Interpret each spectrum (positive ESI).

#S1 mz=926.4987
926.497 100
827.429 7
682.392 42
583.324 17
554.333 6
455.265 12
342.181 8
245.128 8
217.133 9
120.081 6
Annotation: Tentatively CCC(C)C(NC(=O)C(Cc1ccccc1)NC(=O)C1CCCN1C(=O)C1CCCN1C(=O)C(N)C(C)C)C(=O)NC(CCC(N)=O)C(=O)N1CCCC1C(=O)NC(CCC(=O)O)C(=O)O or a related isomer (C45H67N9O12, [M+H]+). RT 6.4 min.
Fragment ions: 120.081: C8H10N+; 217.133: C13H17N2O+; 245.128: C14H17N2O2+; 342.181: C19H24N3O3+; 827.429: C40H59N8O11+ (C5H9NO lost); 926.497: precursor

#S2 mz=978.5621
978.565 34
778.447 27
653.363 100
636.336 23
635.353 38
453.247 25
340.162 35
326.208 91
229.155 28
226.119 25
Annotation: C45H76N11O13+; most likely C45H75N11O13 as [M+H]+. No structure assigned. RT 6.4 min.
Fragment ions: 226.119: C10H16N3O3+; 229.155: C11H21N2O3+; 978.565: precursor

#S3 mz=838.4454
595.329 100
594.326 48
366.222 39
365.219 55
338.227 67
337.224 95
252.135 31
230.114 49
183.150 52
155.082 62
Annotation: C41H60N9O10+; most likely C41H59N9O10 as [M+H]+. No structure assigned. This scan alone may not settle the call. RT 6.4 min.
Fragment ions: 155.082: C7H11N2O2+; 183.150: C10H19N2O+; 252.135: C12H18N3O3+; 365.219: C19H25N8+

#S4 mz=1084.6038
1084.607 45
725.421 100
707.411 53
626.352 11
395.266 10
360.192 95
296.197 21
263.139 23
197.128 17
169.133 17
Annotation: Tentatively CC(C)C(NC(=O)C(NC(=O)C1CCCN1C(=O)C(NC(=O)C(CCC(N)=O)NC(=O)C(N)C(C)O)C(C)O)C(C)C)C(=O)NC(C(=O)N1CCCC1C(=O)N1CCCC1C(=O)NC(Cc1ccccc1)C(=O)O)C(C)C or a related isomer (C52H81N11O14, [M+H]+). Class: Carboxylic acids and derivatives. RT 6.5 min.
Structure candidates for C52H81N11O14 [M+H]+, most likely first: CC(C)C(NC(=O)C(NC(=O)C1CCCN1C(=O)C(NC(=O)C(CCC(N)=O)NC(=O)C(N)C(C)O)C(C)O)C(C)C)C(=O)NC(C(=O)N1CCCC1C(=O)N1CCCC1C(=O)NC(Cc1ccccc1)C(=O)O)C(C)C (15%); other (85%)
Fragment ions: 169.133: C9H17N2O+; 197.128: C10H17N2O2+; 263.139: C14H19N2O3+; 296.197: C15H26N3O3+; 1084.607: precursor

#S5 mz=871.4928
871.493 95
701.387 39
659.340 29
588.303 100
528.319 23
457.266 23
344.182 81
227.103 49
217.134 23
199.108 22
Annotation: C43H67N8O11+; most likely C43H66N8O11 as [M+H]+. No structure assigned. RT 6.5 min.
Fragment ions: 199.108: C9H15N2O3+; 217.134: C13H17N2O+; 588.303: C29H42N5O8+; 871.493: precursor

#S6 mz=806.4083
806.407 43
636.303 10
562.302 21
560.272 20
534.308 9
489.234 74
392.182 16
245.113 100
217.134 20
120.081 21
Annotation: Tentatively CC(NC(=O)C(NC(=O)C(N)Cc1ccccc1)C(C)C)C(=O)N1CCCC1C(=O)NC(Cc1ccccc1)C(=O)N1CCCC1C(=O)NC(CCC(=O)O)C(=O)O or a related isomer (C41H55N7O10, [M+H]+). Class: Carboxylic acids and derivatives. RT 6.5 min.
Structure candidates for C41H55N7O10 [M+H]+, most likely first: CC(NC(=O)C(NC(=O)C(N)Cc1ccccc1)C(C)C)C(=O)N1CCCC1C(=O)NC(Cc1ccccc1)C(=O)N1CCCC1C(=O)NC(CCC(=O)O)C(=O)O (57%); other (43%)
Fragment ions: 120.081: C8H10N+; 217.134: C13H17N2O+; 489.234: C24H33N4O7+; 534.308: C30H40N5O4+; 560.272: C27H38N5O8+; 562.302: C31H40N5O5+; 636.303: C33H42N5O8+ (C8H14N2O2 lost); 806.407: precursor

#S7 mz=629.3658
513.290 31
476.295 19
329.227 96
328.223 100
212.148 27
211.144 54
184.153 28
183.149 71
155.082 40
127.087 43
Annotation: Tentatively CCC(C)C(NC(=O)C1CCCN1C(=O)C(Cc1ccccc1)NC(=O)C1CCCN1C(=O)CN)C(=O)NC(C(=O)O)C(C)C or a related isomer (C32H48N6O7, [M+H]+). Class: Polypeptides. RT 6.5 min.
Structure candidates for C32H48N6O7 [M+H]+, most likely first: CCC(C)C(NC(=O)C1CCCN1C(=O)C(Cc1ccccc1)NC(=O)C1CCCN1C(=O)CN)C(=O)NC(C(=O)O)C(C)C (35%); CC(C)CC(NC(=O)C1CCCN1C(=O)C(Cc1ccccc1)NC(=O)C1CCCN1C(=O)CN)C(=O)NC(C(=O)O)C(C)C (in silico) (5%); other (60%)
Fragment ions: 127.087: C6H11N2O+; 155.082: C7H11N2O2+; 183.149: C10H19N2O+; 211.144: C11H19N2O2+; 328.223: C16H30N3O4+; 329.227: C25H29+; 476.295: C20H40N6O7+•

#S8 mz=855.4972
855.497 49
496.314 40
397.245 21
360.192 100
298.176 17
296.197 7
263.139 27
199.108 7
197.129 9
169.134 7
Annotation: Tentatively CC(C)C(NC(=O)C(NC(=O)C1CCCN1C(=O)C(N)C(C)O)C(C)C)C(=O)NC(C(=O)N1CCCC1C(=O)N1CCCC1C(=O)NC(Cc1ccccc1)C(=O)O)C(C)C or a related isomer (C43H66N8O10, [M+H]+). Class: Polypeptides. RT 6.5 min.
Structure candidates for C43H66N8O10 [M+H]+, most likely first: CC(C)C(NC(=O)C(NC(=O)C1CCCN1C(=O)C(N)C(C)O)C(C)C)C(=O)NC(C(=O)N1CCCC1C(=O)N1CCCC1C(=O)NC(Cc1ccccc1)C(=O)O)C(C)C (64%); other (36%)
Fragment ions: 169.134: C9H17N2O+; 197.129: C10H17N2O2+; 199.108: C9H15N2O3+; 263.139: C14H19N2O3+; 296.197: C15H26N3O3+; 855.497: precursor

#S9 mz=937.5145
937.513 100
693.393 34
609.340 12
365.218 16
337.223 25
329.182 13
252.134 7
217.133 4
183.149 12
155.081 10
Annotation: By mass alone: 155.081 C7H11N2O2+. RT 6.5 min.

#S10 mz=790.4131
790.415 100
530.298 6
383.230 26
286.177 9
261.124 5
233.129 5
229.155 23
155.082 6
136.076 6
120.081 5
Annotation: [M+H]+ of C41H55N7O9; probably CCC(C)C(NC(=O)C1CCCN1C(=O)CNC(=O)C1CCCN1C(=O)C(Cc1ccccc1)NC(=O)C1CCCN1C(=O)C(N)Cc1ccc(O)cc1)C(=O)O or a near isomer. RT 6.5 min.
Structure candidates for C41H55N7O9 [M+H]+, most likely first: CCC(C)C(NC(=O)C1CCCN1C(=O)CNC(=O)C1CCCN1C(=O)C(Cc1ccccc1)NC(=O)C1CCCN1C(=O)C(N)Cc1ccc(O)cc1)C(=O)O (72%); other (28%)
Fragment ions: 120.081: C8H10N+; 136.076: C8H10NO+; 155.082: C7H11N2O2+; 229.155: C11H21N2O3+; 233.129: C13H17N2O2+; 261.124: C14H17N2O3+; 790.415: precursor

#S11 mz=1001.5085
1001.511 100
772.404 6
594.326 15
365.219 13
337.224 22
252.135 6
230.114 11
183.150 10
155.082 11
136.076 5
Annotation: Tentatively CCC(C)C(NC(=O)C1CCCN1C(=O)CNC(=O)C1CCCN1C(=O)C(Cc1ccccc1)NC(=O)C1CCCN1C(=O)C(N)Cc1ccc(O)cc1)C(=O)N1CCCC1C(=O)NC(CC(N)=O)C(=O)O or a related isomer (C50H68N10O12, [M+H]+). Class: Carboxylic acids and derivatives. RT 6.6 min.
Structure candidates for C50H68N10O12 [M+H]+, most likely first: CCC(C)C(NC(=O)C1CCCN1C(=O)CNC(=O)C1CCCN1C(=O)C(Cc1ccccc1)NC(=O)C1CCCN1C(=O)C(N)Cc1ccc(O)cc1)C(=O)N1CCCC1C(=O)NC(CC(N)=O)C(=O)O (38%); other (62%)
Fragment ions: 136.076: C8H10NO+; 155.082: C7H11N2O2+; 183.150: C10H19N2O+; 252.135: C12H18N3O3+; 337.224: C19H31NO4+•; 365.219: C19H25N8+; 594.326: C31H48NO10+; 1001.511: precursor

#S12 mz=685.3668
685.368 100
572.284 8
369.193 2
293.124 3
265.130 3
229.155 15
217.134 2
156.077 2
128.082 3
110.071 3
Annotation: By mass alone: 156.077 C6H10N3O2+, 128.082 C5H10N3O+, 110.071 C5H8N3+. Often a marker: 110.071 (histidine immonium); isomers are possible. Ranked ion formulas (unconfirmed): C33H49N8O8+ (96% of fragment height). RT 6.6 min.

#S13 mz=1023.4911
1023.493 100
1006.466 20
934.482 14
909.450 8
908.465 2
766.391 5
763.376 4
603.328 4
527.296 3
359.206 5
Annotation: C50H68N10NaO12+; most likely C50H68N10O12 as [M+Na]+. No structure assigned. Class: Carboxylic acids and derivatives. RT 6.6 min.
Fragment ions: 1006.466: C50H65N9NaO12+ (NH3 lost); 1023.493: precursor

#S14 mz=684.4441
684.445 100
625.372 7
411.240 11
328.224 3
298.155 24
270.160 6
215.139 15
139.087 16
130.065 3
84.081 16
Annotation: By mass alone: 139.087 C7H11N2O+, 130.065 C9H8N+, 84.081 C5H10N+. Often a marker: 84.081 (lysine or pipecolate immonium); isomers are possible. RT 6.6 min.

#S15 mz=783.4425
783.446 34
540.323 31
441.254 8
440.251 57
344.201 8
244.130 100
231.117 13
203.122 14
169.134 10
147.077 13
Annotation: C36H63N8O9S+; most likely C36H62N8O9S as [M+H]+. No structure assigned. RT 6.6 min.
Fragment ions: 147.077: C5H11N2O3+; 169.134: C9H17N2O+; 203.122: C9H19N2OS+; 344.201: C24H26NO+; 783.446: precursor

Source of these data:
MS platform: Orbitrap Fusion Lumos
Preparation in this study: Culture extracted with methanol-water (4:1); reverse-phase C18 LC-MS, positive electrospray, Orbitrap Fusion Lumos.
This injection: run type: pooled QC; method: C18 reverse phase, positive ESI, Orbitrap Fusion Lumos
Study: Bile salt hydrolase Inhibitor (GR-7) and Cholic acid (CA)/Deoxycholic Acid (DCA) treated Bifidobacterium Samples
Tags: Bifidobacterium, Bile Acids, GR-7
Accession: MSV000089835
